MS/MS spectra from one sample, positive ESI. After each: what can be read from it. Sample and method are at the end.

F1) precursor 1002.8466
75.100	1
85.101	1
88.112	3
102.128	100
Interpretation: Tentative composition C65H112NO6+. A better scan would help confirm this. Estimated probability 0.71. Retention time: 15.7 min. Collision energy 25.

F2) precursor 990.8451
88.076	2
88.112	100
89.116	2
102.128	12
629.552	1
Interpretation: Tentative composition C64H112NO6+. The call may need more than this one scan. Estimated probability 0.69. Retention time: 15.7 min. Collision energy 25.

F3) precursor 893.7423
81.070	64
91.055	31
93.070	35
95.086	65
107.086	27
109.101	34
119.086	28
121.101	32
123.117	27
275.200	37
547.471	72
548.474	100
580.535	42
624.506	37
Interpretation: Composition C57H98NO6+; not identified further. Class: Glycerolipids. What was isolated is the M+1 isotope of that ion. Estimated probability 0.96. Retention time: 15.7 min. Collision energy 25.

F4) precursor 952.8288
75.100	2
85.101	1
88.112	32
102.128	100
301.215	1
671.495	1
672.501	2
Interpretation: Tentative composition C61H110NO6+. Estimated probability 0.69. Retention time: 15.7 min. Collision energy 25.

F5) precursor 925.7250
81.070	2	C6H9+
95.086	2	C7H11+
102.854	3
102.863	1
109.101	1	C8H13+
327.228	1
337.273	2	C19H38NaO3+
599.503	4
602.514	2
603.516	2	C42H67O2+
621.484	8	C39H66NaO4+
623.503	3
645.484	14	C41H66NaO4+
925.723	100	precursor
Interpretation: Tentative composition C59H98NaO6+. Retention time: 15.7 min. Collision energy 25.

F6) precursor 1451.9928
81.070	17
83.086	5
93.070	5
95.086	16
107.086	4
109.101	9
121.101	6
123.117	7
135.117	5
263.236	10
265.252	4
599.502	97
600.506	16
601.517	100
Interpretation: Composition C81H145O17P2+; not identified further. Some main peaks are unassigned, so the spectrum may be mixed. Retention time: 15.7 min. Collision energy 25.

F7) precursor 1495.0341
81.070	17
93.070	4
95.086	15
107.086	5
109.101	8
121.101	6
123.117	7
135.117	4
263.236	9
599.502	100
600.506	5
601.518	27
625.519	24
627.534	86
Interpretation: Tentative composition C83H150NO17P2+. Some main peaks are unassigned, so the spectrum may be mixed. Retention time: 15.7 min. Collision energy 25.

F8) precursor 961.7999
81.070	41	C6H9+
83.086	17	C6H11+
88.112	47	C5H14N+
95.086	38	C7H11+
102.128	21	C6H16N+
105.070	17	C8H9+
109.101	17	C8H13+
121.101	23	C9H13+
135.117	22	C10H15+
265.252	17
301.226	43
603.534	100
649.516	32	C38H69N2O6+
651.533	22
Interpretation: Tentative composition C61H105N2O6+. Another ion of the same compound would help confirm this. Estimated probability 0.61. Retention time: 15.8 min. Collision energy 25.

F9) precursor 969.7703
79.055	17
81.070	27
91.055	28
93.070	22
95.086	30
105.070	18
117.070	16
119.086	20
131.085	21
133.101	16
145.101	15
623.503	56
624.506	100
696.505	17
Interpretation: Composition C63H102NO6+; not identified further. Class: Glycerolipids. What was isolated is the M+1 isotope of that ion. Estimated probability 0.98. Retention time: 15.8 min. Collision energy 25.

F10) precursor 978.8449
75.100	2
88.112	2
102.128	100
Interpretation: Tentative composition C63H112NO6+. Estimated probability 0.84. Retention time: 15.8 min. Collision energy 25.

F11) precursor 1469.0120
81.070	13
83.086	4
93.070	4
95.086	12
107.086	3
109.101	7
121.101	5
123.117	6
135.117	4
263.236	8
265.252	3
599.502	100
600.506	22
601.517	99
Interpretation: Composition C81H148NO17P2+; not identified further. Some main peaks are unassigned, so the spectrum may be mixed. Retention time: 15.8 min. Collision energy 25.

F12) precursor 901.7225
81.070	5	C6H9+
95.086	4	C7H11+
96.089	1
109.101	2	C8H13+
123.117	2	C9H15+
263.237	1	C18H31O+
599.503	10
600.502	2
601.507	6
602.513	9
603.515	10	C42H67O2+
604.520	5	C40H69NaO2+•
621.485	19	C39H66NaO4+
901.724	100	precursor
Interpretation: Tentative composition C57H98NaO6+. Retention time: 15.9 min. Collision energy 25.

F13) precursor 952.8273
81.070	23	C6H9+
88.112	63
95.086	34	C7H11+
102.128	100
105.858	29
109.101	20	C8H13+
238.176	17
301.216	44	C20H29O2+
599.504	22	C39H67O4+
600.505	26
622.488	51
650.515	24
671.501	32
672.499	84
Interpretation: Tentative composition C61H110NO6+. A better scan would help confirm this. Estimated probability 0.90. Retention time: 15.9 min. Collision energy 25.

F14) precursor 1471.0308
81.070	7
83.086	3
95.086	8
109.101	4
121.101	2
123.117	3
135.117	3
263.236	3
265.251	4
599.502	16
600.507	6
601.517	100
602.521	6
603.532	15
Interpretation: Composition C81H150NO17P2+; not identified further. Some main peaks are unassigned, so the spectrum may be mixed. Retention time: 15.9 min. Collision energy 25.

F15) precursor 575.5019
81.070	20	C6H9+
83.086	9	C6H11+
85.102	7	C6H13+
93.070	4	C7H9+
95.086	23	C7H11+
97.101	6	C7H13+
107.086	4	C8H11+
109.101	14	C8H13+
121.101	4	C9H13+
123.117	9	C9H15+
137.132	5	C10H17+
239.236	7	C16H31O+
263.236	7	C18H31O+
575.502	100	precursor
Interpretation: Tentative composition C37H67O4+. The call may need more than this one scan. Estimated probability 0.79. Retention time: 15.9 min. Collision energy 25.

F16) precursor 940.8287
81.070	2
88.076	2
88.112	100
95.086	2
109.102	1
121.101	1
123.117	1
293.284	1
577.519	1
599.504	1
629.550	28	C41H73O4+
Interpretation: Tentative composition C60H110NO6+. Estimated probability 0.74. Retention time: 15.9 min. Collision energy 25.

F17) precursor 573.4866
79.055	7	C6H7+
81.070	24	C6H9+
83.086	12	C6H11+
85.102	7	C6H13+
93.070	13	C7H9+
95.086	23	C7H11+
97.101	6	C7H13+
107.086	9	C8H11+
109.101	13	C8H13+
121.101	13	C9H13+
123.117	9	C9H15+
135.117	10	C10H15+
313.273	14	C19H37O3+
573.486	100	precursor
Interpretation: Tentative composition C37H65O4+. Estimated probability 0.71. Retention time: 16.0 min. Collision energy 25.

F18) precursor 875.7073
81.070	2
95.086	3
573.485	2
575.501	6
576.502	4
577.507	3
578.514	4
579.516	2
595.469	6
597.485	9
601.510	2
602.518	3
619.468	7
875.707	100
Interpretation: By mass alone: 95.086 C7H11+, 81.070 C6H9+. Retention time: 16.0 min. Collision energy 25.

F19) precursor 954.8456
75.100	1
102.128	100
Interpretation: Tentative composition C61H112NO6+. A better scan would help confirm this. Estimated probability 0.71. Retention time: 16.0 min. Collision energy 25.

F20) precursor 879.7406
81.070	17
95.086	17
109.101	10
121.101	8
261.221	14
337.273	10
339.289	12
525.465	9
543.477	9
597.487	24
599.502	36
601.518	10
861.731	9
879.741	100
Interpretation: Precursor loses H2O to 861.731. By mass alone: 121.101 C9H13+, 109.101 C8H13+, 95.086 C7H11+, 81.070 C6H9+. Retention time: 16.0 min. Collision energy 25.

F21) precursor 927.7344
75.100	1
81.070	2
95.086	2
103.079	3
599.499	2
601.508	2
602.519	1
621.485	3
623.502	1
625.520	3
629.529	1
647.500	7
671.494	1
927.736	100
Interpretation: By mass alone: 95.086 C7H11+, 81.070 C6H9+. The spectrum may be mixed. Retention time: 16.0 min. Collision energy 25.

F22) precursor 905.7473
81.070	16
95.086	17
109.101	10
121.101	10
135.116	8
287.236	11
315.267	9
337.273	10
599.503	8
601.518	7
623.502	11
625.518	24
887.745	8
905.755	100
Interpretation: By mass alone: 135.116 C10H15+, 121.101 C9H13+, 109.101 C8H13+, 95.086 C7H11+, 81.070 C6H9+. Retention time: 16.0 min. Collision energy 25.

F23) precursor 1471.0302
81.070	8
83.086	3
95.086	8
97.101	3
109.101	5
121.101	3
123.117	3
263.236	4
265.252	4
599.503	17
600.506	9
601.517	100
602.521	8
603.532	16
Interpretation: Composition C81H148NO17P2+; not identified further. What was isolated is the M+2 isotope of that ion. Retention time: 16.0 min. Collision energy 25.

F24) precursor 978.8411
75.100	15
81.070	13	C6H9+
88.112	71
93.070	10	C7H9+
102.128	100
121.101	9	C9H13+
301.237	11	C17H33O4+
351.230	9
628.537	9
649.517	16
650.518	29	C42H68NO4+
672.499	21
674.526	13
696.502	18
Interpretation: Tentative composition C63H112NO6+. A better scan would help confirm this. Estimated probability 0.81. Retention time: 16.0 min. Collision energy 25.

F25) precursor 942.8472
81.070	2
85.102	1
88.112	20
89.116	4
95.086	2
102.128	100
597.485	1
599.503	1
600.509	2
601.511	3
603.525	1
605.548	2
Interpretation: By mass alone: 102.128 C6H16N+, 88.112 C5H14N+. Retention time: 16.0 min. Collision energy 25.

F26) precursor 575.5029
81.070	20	C6H9+
83.086	10	C6H11+
85.102	7	C6H13+
93.070	4	C7H9+
95.086	24	C7H11+
97.101	7	C7H13+
109.101	13	C8H13+
121.101	6	C9H13+
123.117	9	C9H15+
135.117	5	C10H15+
137.132	5	C10H17+
239.236	6	C16H31O+
263.236	5	C18H31O+
575.502	100	precursor
Interpretation: Tentative composition C37H67O4+. The call may need more than this one scan. Estimated probability 0.59. Retention time: 16.1 min. Collision energy 25.

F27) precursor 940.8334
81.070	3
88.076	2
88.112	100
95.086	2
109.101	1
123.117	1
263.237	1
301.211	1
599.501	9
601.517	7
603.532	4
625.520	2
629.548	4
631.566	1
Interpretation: Tentative composition C60H110NO6+. Estimated probability 0.74. Retention time: 16.1 min. Collision energy 25.

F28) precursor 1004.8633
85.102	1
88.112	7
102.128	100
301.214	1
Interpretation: Tentative composition C65H114NO6+. Class: Glycerolipids. Estimated probability 0.80. Retention time: 16.1 min. Collision energy 25.

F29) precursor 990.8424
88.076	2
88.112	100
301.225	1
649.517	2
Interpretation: Tentative composition C64H112NO6+. A better scan would help confirm this. Estimated probability 0.80. Retention time: 16.1 min. Collision energy 25.

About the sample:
Organism: Mus musculus
Instrument: Thermo Q Exactive Plus Orbitrap
Sample: treatment: 24 h fasting, no NAC; genotype: wild type; method: positive mode, reversed phase C18; material: liver; chromatography: Reversed phase; ACQUITY UPLC CSH C18 (100 x 2.1mm,1.7um)
Project: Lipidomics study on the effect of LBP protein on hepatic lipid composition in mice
